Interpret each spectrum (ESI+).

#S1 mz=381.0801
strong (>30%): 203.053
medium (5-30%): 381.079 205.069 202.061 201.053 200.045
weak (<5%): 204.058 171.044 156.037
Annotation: No annotation. tR 16 s.

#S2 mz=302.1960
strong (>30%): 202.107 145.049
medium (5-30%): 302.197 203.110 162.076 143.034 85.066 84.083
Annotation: [M+H]+ of C15H27NO5, probably CC1(C)CC(O)CC(C)(C)N1CCOC(=O)CCC(=O)O. tR 35 s.
Peaks:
- 143.034: C6H7O4+ loss of C9H21NO
- 162.076: C6H12NO4+ loss of C9H16O
- 202.107: C9H16NO4+ loss of C6H12O
- 302.197: C15H28NO5+ precursor
Structure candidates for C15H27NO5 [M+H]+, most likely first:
- CC1(C)CC(O)CC(C)(C)N1CCOC(=O)CCC(=O)O (0.72)
- other (0.28)

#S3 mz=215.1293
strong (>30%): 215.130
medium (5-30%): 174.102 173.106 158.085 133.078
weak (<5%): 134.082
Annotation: Composition C12H15N4+; not identified further. This scan alone may not settle the call. tR 39 s.

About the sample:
Source given for the study: food metagenome
Instrument: maXis
Sample: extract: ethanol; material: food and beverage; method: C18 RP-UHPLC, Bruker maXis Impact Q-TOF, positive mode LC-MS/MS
Title: Global Foodomics dataset 3500
MassIVE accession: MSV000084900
